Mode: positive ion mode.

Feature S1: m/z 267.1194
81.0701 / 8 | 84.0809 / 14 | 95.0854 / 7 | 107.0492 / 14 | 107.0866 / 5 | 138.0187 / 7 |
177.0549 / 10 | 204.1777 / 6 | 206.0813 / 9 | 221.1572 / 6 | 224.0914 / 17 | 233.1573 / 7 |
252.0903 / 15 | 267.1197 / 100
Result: Small ions: 107.0866 C8H11+, 95.0854 C7H11+, 81.0701 C6H9+. Formula: undetermined. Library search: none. Observed at 3.1 min.

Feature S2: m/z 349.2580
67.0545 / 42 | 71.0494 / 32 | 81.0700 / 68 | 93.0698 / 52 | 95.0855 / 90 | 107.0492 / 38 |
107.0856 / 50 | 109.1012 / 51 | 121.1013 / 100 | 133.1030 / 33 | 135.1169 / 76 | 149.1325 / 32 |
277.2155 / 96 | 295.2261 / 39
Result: Mass differences fit 3 H2O to 295.2261. Small ions: 149.1325 C11H17+, 135.1169 C10H15+, 121.1013 C9H13+, 109.1012 C8H13+, 107.0856 C8H11+, 95.0855 C7H11+, 93.0698 C7H9+, 81.0700 C6H9+, 67.0545 C5H7+. Formula: undetermined. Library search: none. Observed at 3.1 min.

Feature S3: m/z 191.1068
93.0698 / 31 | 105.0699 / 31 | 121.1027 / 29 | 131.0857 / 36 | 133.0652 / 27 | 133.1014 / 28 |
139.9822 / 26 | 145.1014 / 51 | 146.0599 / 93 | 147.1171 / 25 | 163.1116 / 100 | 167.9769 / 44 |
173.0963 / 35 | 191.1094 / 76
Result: Mass differences fit H2O to 173.0963, CO to 163.1116, CH2O2 to 145.1014, C2H4O2 to 131.0857. Small ions: 147.1171 C11H15+, 145.1014 C11H13+, 133.1014 C10H13+, 131.0857 C10H11+, 105.0699 C8H9+, 93.0698 C7H9+. Formula: undetermined. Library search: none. Observed at 3.1 min.

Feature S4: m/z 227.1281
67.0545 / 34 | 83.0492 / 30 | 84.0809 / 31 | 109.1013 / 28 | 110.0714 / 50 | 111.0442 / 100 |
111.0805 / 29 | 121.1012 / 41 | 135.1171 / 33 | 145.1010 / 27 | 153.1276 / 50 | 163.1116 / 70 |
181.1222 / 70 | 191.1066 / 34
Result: Mass differences fit 2 H2O to 191.1066, CH2O2 to 181.1222, CH2O2 + H2O to 163.1116, C2H2O3 to 153.1276. Small ions: 135.1171 C10H15+, 121.1012 C9H13+, 109.1013 C8H13+, 84.0809 C5H10N+, 67.0545 C5H7+. Commonly read as 84.0809 (lysine or pipecolate immonium), though other structures fit. Formula: undetermined. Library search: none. Observed at 3.1 min.

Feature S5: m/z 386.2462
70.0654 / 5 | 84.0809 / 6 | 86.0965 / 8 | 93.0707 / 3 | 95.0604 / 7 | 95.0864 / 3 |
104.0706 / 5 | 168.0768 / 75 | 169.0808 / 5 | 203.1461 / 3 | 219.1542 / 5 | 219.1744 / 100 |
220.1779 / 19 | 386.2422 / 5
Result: Small ions: 95.0604 C5H7N2+, 86.0965 C5H12N+, 84.0809 C5H10N+. Formula candidates: C19H36N3O3S+ (score 0.20, explains 94%). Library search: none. Observed at 3.1 min.

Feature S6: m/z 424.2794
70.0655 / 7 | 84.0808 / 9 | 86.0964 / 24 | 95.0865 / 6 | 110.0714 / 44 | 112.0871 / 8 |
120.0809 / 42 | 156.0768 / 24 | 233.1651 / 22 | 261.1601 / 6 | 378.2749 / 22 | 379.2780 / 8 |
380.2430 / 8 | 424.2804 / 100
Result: Mass differences fit CH2O2 to 378.2749. Formula candidates: C22H38N3O5+ (score 0.69, explains 96%). The first would be C22H37N3O5 as [M+H]+. Assuming C22H38N3O5+: main product ions: 380.2430 C21H34NO5+, 378.2749 C21H36N3O3+, 261.1601 C15H21N2O2+, 233.1651 C14H21N2O+, 156.0768 C6H10N3O2+, 120.0809 C8H10N+, 112.0871 C5H10N3+, 110.0714 C5H8N3+, 95.0865 C7H11+, 86.0964 C5H12N+, 84.0808 C5H10N+, 70.0655 C4H8N+. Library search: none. Observed at 3.1 min.

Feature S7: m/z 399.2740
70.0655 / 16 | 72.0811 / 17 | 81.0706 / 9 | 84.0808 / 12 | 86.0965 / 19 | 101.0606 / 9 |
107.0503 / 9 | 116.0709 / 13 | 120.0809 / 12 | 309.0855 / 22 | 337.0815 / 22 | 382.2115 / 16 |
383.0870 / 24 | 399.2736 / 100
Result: Small ions: 120.0809 C8H10N+, 116.0709 C5H10NO2+, 107.0503 C7H7O+, 101.0606 C5H9O2+, 86.0965 C5H12N+, 84.0808 C5H10N+, 81.0706 C6H9+, 72.0811 C4H10N+, 70.0655 C4H8N+. Commonly read as 120.0809 (phenylalanine immonium), 86.0965 (leucine or isoleucine immonium), 84.0808 (lysine or pipecolate immonium), though other structures fit. Formula: undetermined. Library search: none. Observed at 3.1 min.

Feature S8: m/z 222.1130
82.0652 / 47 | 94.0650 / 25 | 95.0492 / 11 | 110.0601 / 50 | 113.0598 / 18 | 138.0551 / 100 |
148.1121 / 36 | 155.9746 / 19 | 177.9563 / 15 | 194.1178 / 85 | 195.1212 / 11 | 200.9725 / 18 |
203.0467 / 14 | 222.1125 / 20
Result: C12H16NO3+; most likely C12H15NO3 as [M+H]+. No structure assigned. Observed at 3.1 min.
Peak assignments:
- 82.0652: C5H8N+
- 94.0650: C6H8N+
- 95.0492: C6H7O+
- 110.0601: C6H8NO+
- 113.0598: C6H9O2+
- 138.0551: C7H8NO2+ (loss of C5H8O)
- 148.1121: C10H14N+ (loss of C2H2O3)
- 194.1178: C11H16NO2+ (loss of CO)
- 222.1125: precursor
Chance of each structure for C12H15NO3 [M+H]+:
- CCC(C)C1C(=O)OCc2ccc(C=O)n21 (0.42)
- Cc1ccc(C=O)n1C1C(=O)OC(C)C1C (in silico) (0.03)
- not listed (0.55)

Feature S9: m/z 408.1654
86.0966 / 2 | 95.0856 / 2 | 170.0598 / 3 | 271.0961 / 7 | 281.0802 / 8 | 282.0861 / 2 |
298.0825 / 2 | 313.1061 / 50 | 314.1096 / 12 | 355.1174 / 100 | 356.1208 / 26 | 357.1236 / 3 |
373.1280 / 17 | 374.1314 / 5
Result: Tentatively COc1cc(CCC(=O)O)cc(-c2cc(CCC(=O)O)cc(OC)c2O)c1O (C20H22O8, [M+NH4]+). Class: Phenylpropanoic acids. Observed at 3.1 min.
Peak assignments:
- 271.0961: C16H15O4+
- 281.0802: C17H13O4+
- 313.1061: C18H17O5+ (loss of C2H9NO3)
- 355.1174: C20H19O6+ (loss of 2 H2O + NH3)
- 373.1280: C20H21O7+ (loss of H2O + NH3)
Chance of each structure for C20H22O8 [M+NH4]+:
- COc1cc(CCC(=O)O)cc(-c2cc(CCC(=O)O)cc(OC)c2O)c1O (0.64)
- not listed (0.36)

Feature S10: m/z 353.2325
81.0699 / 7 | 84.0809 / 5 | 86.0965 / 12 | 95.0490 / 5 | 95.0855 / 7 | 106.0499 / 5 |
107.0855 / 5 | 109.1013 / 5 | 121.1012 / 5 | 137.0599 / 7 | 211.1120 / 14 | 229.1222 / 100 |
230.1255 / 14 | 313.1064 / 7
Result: Small ions: 121.1012 C9H13+, 109.1013 C8H13+, 107.0855 C8H11+, 95.0855 C7H11+, 86.0965 C5H12N+, 81.0699 C6H9+. Formula: undetermined. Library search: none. Observed at 3.2 min.

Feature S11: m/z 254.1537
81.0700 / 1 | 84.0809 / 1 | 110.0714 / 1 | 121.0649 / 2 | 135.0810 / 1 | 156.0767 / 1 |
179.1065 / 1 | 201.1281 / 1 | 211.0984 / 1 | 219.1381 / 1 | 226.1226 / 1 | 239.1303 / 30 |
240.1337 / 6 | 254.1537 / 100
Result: Best ion formula, uncertain: C17H20NO+. Observed at 3.2 min.
Peak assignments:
- 81.0700: C6H9+
- 84.0809: C5H10N+
- 121.0649: C8H9O+
- 254.1537: precursor

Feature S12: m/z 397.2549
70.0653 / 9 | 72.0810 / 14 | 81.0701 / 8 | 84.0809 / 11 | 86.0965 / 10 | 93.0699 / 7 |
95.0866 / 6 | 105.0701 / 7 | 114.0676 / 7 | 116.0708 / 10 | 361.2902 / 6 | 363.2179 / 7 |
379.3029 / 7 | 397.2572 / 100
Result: Small ions: 116.0708 C5H10NO2+, 105.0701 C8H9+, 95.0866 C7H11+, 93.0699 C7H9+, 86.0965 C5H12N+, 84.0809 C5H10N+, 81.0701 C6H9+, 72.0810 C4H10N+, 70.0653 C4H8N+. Commonly read as 86.0965 (leucine or isoleucine immonium), 84.0809 (lysine or pipecolate immonium), 70.0653 (proline immonium), though other structures fit. Formula: undetermined. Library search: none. Observed at 3.2 min.

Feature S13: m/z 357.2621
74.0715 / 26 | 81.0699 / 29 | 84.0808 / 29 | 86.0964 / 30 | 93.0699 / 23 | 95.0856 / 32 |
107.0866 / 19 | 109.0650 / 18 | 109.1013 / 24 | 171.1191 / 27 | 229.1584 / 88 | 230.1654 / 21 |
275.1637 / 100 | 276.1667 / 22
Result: Small ions: 109.1013 C8H13+, 107.0866 C8H11+, 95.0856 C7H11+, 93.0699 C7H9+, 86.0964 C5H12N+, 84.0808 C5H10N+, 81.0699 C6H9+, 74.0715 C2H8N3+. Commonly read as 86.0964 (leucine or isoleucine immonium), 84.0808 (lysine or pipecolate immonium), though other structures fit. Formula: undetermined. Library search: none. Observed at 3.2 min.

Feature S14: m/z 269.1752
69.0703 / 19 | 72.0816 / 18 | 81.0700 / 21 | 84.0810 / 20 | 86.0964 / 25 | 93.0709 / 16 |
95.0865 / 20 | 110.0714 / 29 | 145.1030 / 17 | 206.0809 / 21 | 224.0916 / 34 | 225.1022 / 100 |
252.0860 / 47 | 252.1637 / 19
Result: Small ions: 95.0865 C7H11+, 93.0709 C7H9+, 86.0964 C5H12N+, 84.0810 C5H10N+, 81.0700 C6H9+, 72.0816 C4H10N+, 69.0703 C5H9+. Commonly read as 86.0964 (leucine or isoleucine immonium), 84.0810 (lysine or pipecolate immonium), though other structures fit. Formula: undetermined. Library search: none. Observed at 3.2 min.

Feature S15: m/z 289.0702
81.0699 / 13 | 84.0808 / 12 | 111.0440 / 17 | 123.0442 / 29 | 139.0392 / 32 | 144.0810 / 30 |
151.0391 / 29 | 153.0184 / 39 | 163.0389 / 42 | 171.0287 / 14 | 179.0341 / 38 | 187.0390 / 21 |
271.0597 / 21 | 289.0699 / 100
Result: Mass differences fit H2O to 271.0597. Small ions: 84.0808 C5H10N+, 81.0699 C6H9+. Commonly read as 84.0808 (lysine or pipecolate immonium), though other structures fit. Formula candidates: C10H14ClN4O4+ (score 0.19, explains 93%). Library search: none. Observed at 3.2 min.

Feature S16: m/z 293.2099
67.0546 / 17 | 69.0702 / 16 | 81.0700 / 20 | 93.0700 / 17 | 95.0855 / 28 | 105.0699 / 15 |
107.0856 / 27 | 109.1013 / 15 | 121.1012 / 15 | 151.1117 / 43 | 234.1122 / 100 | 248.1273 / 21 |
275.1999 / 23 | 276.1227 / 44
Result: Mass differences fit H2O to 275.1999. Small ions: 121.1012 C9H13+, 109.1013 C8H13+, 107.0856 C8H11+, 105.0699 C8H9+, 95.0855 C7H11+, 93.0700 C7H9+, 81.0700 C6H9+, 69.0702 C5H9+, 67.0546 C5H7+. Formula: undetermined. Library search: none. Observed at 3.2 min.

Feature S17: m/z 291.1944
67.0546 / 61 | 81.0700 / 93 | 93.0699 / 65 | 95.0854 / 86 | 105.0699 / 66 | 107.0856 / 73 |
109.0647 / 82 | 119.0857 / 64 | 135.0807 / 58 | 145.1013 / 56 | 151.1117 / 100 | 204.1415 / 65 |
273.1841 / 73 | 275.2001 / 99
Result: Mass differences fit H2O to 273.1841. Small ions: 145.1013 C11H13+, 119.0857 C9H11+, 107.0856 C8H11+, 105.0699 C8H9+, 95.0854 C7H11+, 93.0699 C7H9+, 81.0700 C6H9+, 67.0546 C5H7+. Formula: undetermined. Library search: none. Observed at 3.2 min.

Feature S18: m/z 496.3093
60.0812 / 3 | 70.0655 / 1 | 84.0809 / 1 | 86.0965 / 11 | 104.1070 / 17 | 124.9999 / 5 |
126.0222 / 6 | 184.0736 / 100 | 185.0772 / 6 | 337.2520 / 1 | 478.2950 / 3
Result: Small ions: 104.1070 C5H14NO+, 86.0965 C5H12N+. Commonly read as 104.1070 (choline), though other structures fit. Formula: undetermined. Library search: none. Observed at 3.2 min.

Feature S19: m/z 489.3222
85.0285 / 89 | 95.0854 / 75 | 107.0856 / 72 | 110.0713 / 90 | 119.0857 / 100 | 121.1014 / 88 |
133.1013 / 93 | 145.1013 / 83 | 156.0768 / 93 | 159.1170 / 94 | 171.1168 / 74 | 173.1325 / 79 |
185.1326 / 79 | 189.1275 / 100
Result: Small ions: 173.1325 C13H17+, 171.1168 C13H15+, 159.1170 C12H15+, 145.1013 C11H13+, 133.1013 C10H13+, 121.1014 C9H13+, 119.0857 C9H11+, 107.0856 C8H11+, 95.0854 C7H11+, 85.0285 C4H5O2+. Formula: undetermined. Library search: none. Observed at 3.3 min.

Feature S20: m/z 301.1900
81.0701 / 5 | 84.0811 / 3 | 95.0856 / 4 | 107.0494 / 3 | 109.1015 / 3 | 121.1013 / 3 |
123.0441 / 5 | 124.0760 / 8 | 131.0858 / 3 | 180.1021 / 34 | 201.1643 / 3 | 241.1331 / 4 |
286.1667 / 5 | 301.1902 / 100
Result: Small ions: 131.0858 C10H11+, 121.1013 C9H13+, 109.1015 C8H13+, 95.0856 C7H11+, 84.0811 C5H10N+, 81.0701 C6H9+. Formula candidates: C18H25N2O2+ (score 0.47, explains 89%). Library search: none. Observed at 3.3 min.

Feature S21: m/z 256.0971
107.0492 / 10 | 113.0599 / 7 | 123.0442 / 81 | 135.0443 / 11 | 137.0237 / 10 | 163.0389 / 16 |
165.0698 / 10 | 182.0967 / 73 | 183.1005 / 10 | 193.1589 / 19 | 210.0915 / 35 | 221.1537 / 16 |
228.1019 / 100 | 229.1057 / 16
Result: C15H14NO3+; most likely C15H13NO3 as [M+H]+. No structure assigned. Observed at 3.3 min.
Peak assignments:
- 107.0492: C7H7O+
- 113.0599: C6H9O2+
- 123.0442: C7H7O2+
- 135.0443: C8H7O2+
- 137.0237: C7H5O3+
- 163.0389: C9H7O3+ (loss of C6H7N)
- 165.0698: C13H9+ (loss of C2H5NO3)
- 182.0967: C13H12N+ (loss of C2H2O3)
- 210.0915: C14H12NO+ (loss of CH2O2)
- 228.1019: C14H14NO2+ (loss of CO)

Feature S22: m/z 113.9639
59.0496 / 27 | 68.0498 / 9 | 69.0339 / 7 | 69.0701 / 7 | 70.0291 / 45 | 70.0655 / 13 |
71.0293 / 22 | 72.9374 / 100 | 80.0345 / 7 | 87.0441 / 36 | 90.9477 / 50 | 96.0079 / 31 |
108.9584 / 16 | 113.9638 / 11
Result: Likely iron adduct ion: FeC2H4NO+. Observed at 3.3 min.

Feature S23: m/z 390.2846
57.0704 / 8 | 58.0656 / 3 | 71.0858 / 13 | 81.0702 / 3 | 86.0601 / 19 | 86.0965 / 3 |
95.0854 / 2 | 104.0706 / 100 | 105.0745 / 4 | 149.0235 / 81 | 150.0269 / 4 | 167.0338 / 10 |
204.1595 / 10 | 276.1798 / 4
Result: Best ion formula, uncertain: C20H40NO6+. The call may need more than this one scan. Observed at 3.3 min.
Peak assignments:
- 57.0704: C4H9+
- 71.0858: C5H11+
- 149.0235: C8H5O3+
- 167.0338: C8H7O4+
- 204.1595: C10H22NO3+
- 276.1798: C13H26NO5+

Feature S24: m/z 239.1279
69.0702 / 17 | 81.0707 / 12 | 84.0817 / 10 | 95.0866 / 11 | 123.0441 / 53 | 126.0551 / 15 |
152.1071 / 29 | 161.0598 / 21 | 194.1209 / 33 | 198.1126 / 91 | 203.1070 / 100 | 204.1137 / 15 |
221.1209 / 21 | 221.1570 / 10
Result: Best ion formula, uncertain: C13H19O4+. Possibly formed in the source. Observed at 3.3 min.
Peak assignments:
- 69.0702: C5H9+
- 81.0707: C6H9+
- 95.0866: C7H11+
- 123.0441: C7H7O2+
- 161.0598: C10H9O2+ (loss of C3H10O2)
- 203.1070: C13H15O2+ (loss of 2 H2O)

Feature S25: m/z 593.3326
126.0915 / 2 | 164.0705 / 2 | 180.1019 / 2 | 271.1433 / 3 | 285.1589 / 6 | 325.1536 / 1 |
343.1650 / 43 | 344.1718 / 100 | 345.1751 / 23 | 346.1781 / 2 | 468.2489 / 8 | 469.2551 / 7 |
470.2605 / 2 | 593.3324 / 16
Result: C33H45N4O6+; most likely C33H44N4O6 as [M+H]+. No structure assigned. Observed at 3.3 min.
Peak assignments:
- 285.1589: C17H21N2O2+
- 343.1650: C19H23N2O4+
- 468.2489: C26H34N3O5+
- 469.2551: C28H37O6+
- 593.3324: precursor
Chance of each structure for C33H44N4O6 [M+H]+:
- CCC1=C(C)C(Cc2[nH]c(C=C3N=C(CC4NC(=O)C(C)C4CC)C(C)=C3CCC(=O)O)c(CCC(=O)O)c2C)NC1=O (in silico) (0.16)
- not listed (0.84)

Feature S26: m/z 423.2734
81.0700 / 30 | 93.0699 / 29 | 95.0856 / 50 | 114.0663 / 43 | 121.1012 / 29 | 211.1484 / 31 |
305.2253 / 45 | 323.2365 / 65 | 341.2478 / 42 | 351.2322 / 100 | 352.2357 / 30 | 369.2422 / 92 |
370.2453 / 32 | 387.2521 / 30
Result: Mass differences fit 2 H2O to 387.2521, 3 H2O to 369.2422. Small ions: 121.1012 C9H13+, 95.0856 C7H11+, 93.0699 C7H9+, 81.0700 C6H9+. Formula: undetermined. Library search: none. Observed at 3.3 min.

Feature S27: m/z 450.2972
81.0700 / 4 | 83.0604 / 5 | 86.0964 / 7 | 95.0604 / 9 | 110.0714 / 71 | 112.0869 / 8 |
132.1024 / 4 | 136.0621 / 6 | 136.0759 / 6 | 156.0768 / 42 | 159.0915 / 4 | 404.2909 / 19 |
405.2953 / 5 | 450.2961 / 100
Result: C24H40N3O5+; most likely C24H39N3O5 as [M+H]+. No structure assigned. A better scan would help confirm this. Observed at 3.3 min.
Peak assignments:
- 81.0700: C6H9+
- 83.0604: C4H7N2+
- 86.0964: C5H12N+
- 95.0604: C5H7N2+
- 110.0714: C5H8N3+
- 112.0869: C5H10N3+
- 132.1024: C6H14NO2+
- 136.0759: C8H10NO+
- 156.0768: C6H10N3O2+
- 159.0915: C10H11N2+
- 404.2909: C23H38N3O3+ (loss of CH2O2)
- 450.2961: precursor

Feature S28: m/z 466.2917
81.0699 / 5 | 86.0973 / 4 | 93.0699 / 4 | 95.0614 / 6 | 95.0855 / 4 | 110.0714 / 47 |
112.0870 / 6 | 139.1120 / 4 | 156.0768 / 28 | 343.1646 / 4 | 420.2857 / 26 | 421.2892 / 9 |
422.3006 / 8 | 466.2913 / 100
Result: Best ion formula, uncertain: C24H40N3O6+. Observed at 3.3 min.
Peak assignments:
- 81.0699: C6H9+
- 86.0973: C5H12N+
- 93.0699: C7H9+
- 95.0614: C5H7N2+
- 95.0855: C7H11+
- 110.0714: C5H8N3+
- 112.0870: C5H10N3+
- 139.1120: C9H15O+
- 156.0768: C6H10N3O2+
- 420.2857: C23H38N3O4+ (loss of CH2O2)
- 422.3006: C23H40N3O4+ (loss of CO2)
- 466.2913: precursor

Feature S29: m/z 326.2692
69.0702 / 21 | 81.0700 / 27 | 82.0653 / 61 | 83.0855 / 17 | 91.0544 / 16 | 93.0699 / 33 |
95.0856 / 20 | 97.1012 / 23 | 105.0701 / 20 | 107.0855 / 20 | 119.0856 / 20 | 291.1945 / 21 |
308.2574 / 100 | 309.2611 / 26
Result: A weak lead: SPB 19:3;O3, C19H35NO3, [M+H]+. Observed at 3.3 min.
Peak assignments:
- 69.0702: C5H9+
- 81.0700: C6H9+
- 82.0653: C5H8N+
- 83.0855: C6H11+
- 91.0544: C7H7+
- 93.0699: C7H9+
- 95.0856: C7H11+
- 97.1012: C7H13+
- 105.0701: C8H9+
- 107.0855: C8H11+
- 119.0856: C9H11+
- 308.2574: C19H34NO2+ (loss of H2O)

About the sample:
Organism or sample type: Mus musculus
Mass spectrometer: Q-Exactive
Preparation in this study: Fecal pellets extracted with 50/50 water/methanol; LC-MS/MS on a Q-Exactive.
Sample: material: feces; extract: 50/50 water/methanol; medium: high-fat diet; latitude and longitude as deposited: 32.84 N, 117.26 W; cage: 12; treatment: room air control; genotype: LDLR knockout; setting: On counter; dose: 4 weeks; time: collection 1
Title: Mouse Fecal Metabolites
